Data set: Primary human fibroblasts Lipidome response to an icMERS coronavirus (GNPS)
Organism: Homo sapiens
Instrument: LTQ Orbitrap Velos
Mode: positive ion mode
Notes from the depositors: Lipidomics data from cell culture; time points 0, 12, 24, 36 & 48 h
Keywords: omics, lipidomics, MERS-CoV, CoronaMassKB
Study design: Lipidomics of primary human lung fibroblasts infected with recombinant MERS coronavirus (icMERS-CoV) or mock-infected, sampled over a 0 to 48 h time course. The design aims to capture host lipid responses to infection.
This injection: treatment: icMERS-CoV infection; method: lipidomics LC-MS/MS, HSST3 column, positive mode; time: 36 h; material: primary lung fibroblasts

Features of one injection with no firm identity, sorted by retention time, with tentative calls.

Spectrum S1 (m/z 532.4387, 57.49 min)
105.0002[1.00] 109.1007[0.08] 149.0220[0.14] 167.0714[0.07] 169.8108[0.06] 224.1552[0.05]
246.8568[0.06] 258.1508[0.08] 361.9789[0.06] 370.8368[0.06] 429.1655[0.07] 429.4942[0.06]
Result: Fragments with one fitting formula: 109.1007 C8H13+. Tentative formulas, best first: C30H62NO4S+, score 0.43.

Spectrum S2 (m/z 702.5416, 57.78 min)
313.3087[0.03] 339.3299[0.26] 364.3565[1.00](C24H46NO+) 390.3481[0.22] 683.9839[0.01] 684.6892[0.17]
685.6680[0.02]
Result: C39H77NO7P+; most likely C39H76NO7P as [M+H]+. No structure assigned. Class: Glycerophospholipids. A better scan would help confirm this. Estimated probability 0.92.

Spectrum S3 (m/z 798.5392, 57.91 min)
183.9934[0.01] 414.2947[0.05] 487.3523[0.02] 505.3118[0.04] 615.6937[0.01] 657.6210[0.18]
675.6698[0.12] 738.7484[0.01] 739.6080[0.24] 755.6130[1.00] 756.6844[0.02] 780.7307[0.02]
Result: Ion formula C45H78NNaO7P+; adduct and structure open. A better scan would help confirm this. Some main peaks are unassigned, so the spectrum may be mixed.

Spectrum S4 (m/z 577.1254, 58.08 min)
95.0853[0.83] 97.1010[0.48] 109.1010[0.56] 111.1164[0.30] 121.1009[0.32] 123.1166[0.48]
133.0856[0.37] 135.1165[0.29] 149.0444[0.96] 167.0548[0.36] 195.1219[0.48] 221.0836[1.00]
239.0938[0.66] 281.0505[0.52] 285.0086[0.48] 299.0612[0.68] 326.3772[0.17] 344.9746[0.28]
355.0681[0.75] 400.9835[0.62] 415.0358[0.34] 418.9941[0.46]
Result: Fragments with one fitting formula: 135.1165 C10H15+, 123.1166 C9H15+, 121.1009 C9H13+, 111.1164 C8H15+, 109.1010 C8H13+, 97.1010 C7H13+, 95.0853 C7H11+.

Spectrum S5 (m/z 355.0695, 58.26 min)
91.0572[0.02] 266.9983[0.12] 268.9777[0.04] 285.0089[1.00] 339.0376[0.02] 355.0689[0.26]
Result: Likely siloxane background ion. Estimated probability 0.95.

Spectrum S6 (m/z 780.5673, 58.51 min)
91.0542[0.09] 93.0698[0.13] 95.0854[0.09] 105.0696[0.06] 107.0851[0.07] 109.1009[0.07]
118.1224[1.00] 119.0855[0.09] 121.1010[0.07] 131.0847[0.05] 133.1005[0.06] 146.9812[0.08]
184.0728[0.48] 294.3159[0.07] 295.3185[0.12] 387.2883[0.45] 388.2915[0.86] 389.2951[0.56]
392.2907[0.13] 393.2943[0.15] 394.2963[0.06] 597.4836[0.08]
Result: Fragments with one fitting formula: 121.1010 C9H13+, 119.0855 C9H11+, 118.1224 C6H16NO+, 109.1009 C8H13+, 107.0851 C8H11+, 105.0696 C8H9+, 95.0854 C7H11+, 93.0698 C7H9+, 91.0542 C7H7+.

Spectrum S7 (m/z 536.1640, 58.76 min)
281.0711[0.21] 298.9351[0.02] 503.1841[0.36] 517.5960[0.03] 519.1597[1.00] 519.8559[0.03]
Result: Likely siloxane background ion. A better scan would help confirm this. Estimated probability 0.93.

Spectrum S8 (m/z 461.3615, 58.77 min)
95.0859[0.06](C7H11+) 97.1006[0.05](C7H13+) 104.8532[0.03] 106.8896[0.03] 109.1012[0.05](C8H13+) 123.0407[0.04]
123.1160[0.05](C9H15+) 125.0953[0.04] 138.0918[0.03] 149.0228[1.00](C8H5O3+) 149.1306[0.03] 166.9722[0.03]
197.0770[0.03] 217.1934[0.03] 219.8295[0.03] 220.1760[0.04] 248.9871[0.03] 255.1183[0.08]
274.9634[0.03] 300.0060[0.03] 329.1603[0.04] 387.2099[0.04]
Result: C29H49O4+; most likely C29H48O4 as [M+H]+. No structure assigned. Class: Benzene and substituted derivatives. Estimated probability 0.73.
Structure candidates for C29H48O4 [M+H]+, most likely first: 1-O-decyl 2-O-undecyl benzene-1,2-dicarboxylate, CCCCCCCCCCCOC(=O)c1ccccc1C(=O)OCCCCCCCCCC 0.11; 2-henicosoxycarbonylbenzoic acid, CCCCCCCCCCCCCCCCCCCCCOC(=O)c1ccccc1C(=O)O 0.03; other 0.86

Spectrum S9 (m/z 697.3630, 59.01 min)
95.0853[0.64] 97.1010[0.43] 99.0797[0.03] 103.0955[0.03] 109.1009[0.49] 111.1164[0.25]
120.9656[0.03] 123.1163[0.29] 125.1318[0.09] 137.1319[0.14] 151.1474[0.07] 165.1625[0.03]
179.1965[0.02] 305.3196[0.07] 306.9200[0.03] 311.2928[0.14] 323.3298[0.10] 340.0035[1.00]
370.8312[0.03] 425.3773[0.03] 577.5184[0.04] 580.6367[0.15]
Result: Fragments with one fitting formula: 137.1319 C10H17+, 125.1318 C9H17+, 123.1163 C9H15+, 111.1164 C8H15+, 109.1009 C8H13+, 97.1010 C7H13+, 95.0853 C7H11+.

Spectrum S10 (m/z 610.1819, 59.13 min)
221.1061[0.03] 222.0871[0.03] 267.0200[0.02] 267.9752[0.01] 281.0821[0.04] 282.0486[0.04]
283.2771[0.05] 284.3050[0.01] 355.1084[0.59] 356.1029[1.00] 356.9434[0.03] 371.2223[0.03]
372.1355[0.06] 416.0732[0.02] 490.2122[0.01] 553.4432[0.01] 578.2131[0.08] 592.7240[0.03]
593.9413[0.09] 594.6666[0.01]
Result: Likely siloxane background ion. A better scan would help confirm this. Estimated probability 0.93.

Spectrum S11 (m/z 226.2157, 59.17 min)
100.1120[0.11](C6H14N+) 111.0915[0.01] 123.1166[0.03](C9H15+) 141.1271[0.04](C9H17O+ loss of C5H11N) 143.1177[0.01] 150.1273[0.02]
155.1173[0.01] 166.0836[0.01] 166.1587[0.02](C11H20N+ loss of C3H8O) 167.1539[0.12] 169.1334[0.01] 209.1644[0.01]
226.2160[1.00](C14H28NO+ precursor)
Result: Tentative composition C14H28NO+. The call may need more than this one scan. Estimated probability 0.74.

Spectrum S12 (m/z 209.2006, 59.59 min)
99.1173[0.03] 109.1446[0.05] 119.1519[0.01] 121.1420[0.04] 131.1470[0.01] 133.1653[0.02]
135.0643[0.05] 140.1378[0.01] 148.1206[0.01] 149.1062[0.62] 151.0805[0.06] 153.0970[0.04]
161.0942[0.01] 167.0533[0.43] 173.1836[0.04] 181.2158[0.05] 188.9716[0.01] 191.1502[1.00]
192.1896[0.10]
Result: Ion formula C13H25N2+; adduct and structure open. A better scan would help confirm this. Some main peaks are unassigned, so the spectrum may be mixed.

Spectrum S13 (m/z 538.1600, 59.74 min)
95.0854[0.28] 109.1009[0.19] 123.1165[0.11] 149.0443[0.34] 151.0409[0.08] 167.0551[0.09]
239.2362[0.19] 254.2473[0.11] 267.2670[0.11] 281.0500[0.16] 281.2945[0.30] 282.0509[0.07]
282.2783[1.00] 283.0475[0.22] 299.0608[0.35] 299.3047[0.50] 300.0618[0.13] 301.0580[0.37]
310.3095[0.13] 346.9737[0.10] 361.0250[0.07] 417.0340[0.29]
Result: Fragments with one fitting formula: 123.1165 C9H15+, 109.1009 C8H13+, 95.0854 C7H11+.

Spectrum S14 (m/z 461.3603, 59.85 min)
95.0857[0.04] 95.9333[0.03] 97.1008[0.03] 99.1171[0.03] 106.8865[0.05] 126.0827[0.03]
131.0779[0.03] 135.1159[0.04](C10H15+) 149.0228[1.00](C8H5O3+) 157.8731[0.03] 167.0775[0.03] 236.7972[0.04]
255.1198[0.08] 269.1335[0.04] 327.6590[0.03] 373.7253[0.03] 461.3590[0.05](C29H49O4+ precursor)
Result: C29H49O4+; most likely C29H48O4 as [M+H]+. No structure assigned. Class: Benzene and substituted derivatives. Estimated probability 0.81.
Structure candidates for C29H48O4 [M+H]+, most likely first: 1-O-decyl 2-O-undecyl benzene-1,2-dicarboxylate, CCCCCCCCCCCOC(=O)c1ccccc1C(=O)OCCCCCCCCCC 0.15; 2-henicosoxycarbonylbenzoic acid, CCCCCCCCCCCCCCCCCCCCCOC(=O)c1ccccc1C(=O)O 0.15; 2-O-hexadecyl 1-O-pentyl benzene-1,2-dicarboxylate, CCCCCCCCCCCCCCCCOC(=O)c1ccccc1C(=O)OCCCCC 0.03; 2-O-heptan-2-yl 1-O-tetradecyl benzene-1,2-dicarboxylate, CCCCCCCCCCCCCCOC(=O)c1ccccc1C(=O)OC(C)CCCCC 0.03; other 0.64

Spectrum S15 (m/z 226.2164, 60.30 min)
100.1119[0.12](C6H14N+) 111.0915[0.01] 123.1166[0.03](C9H15+) 141.1270[0.04](C9H17O+ loss of C5H11N) 143.1175[0.01] 150.1272[0.02]
155.1176[0.01] 166.0835[0.01] 166.1585[0.02](C11H20N+ loss of C3H8O) 167.1537[0.11] 226.2159[1.00](C14H28NO+ precursor)
Result: Tentative composition C14H28NO+. The call may need more than this one scan. Estimated probability 0.75.
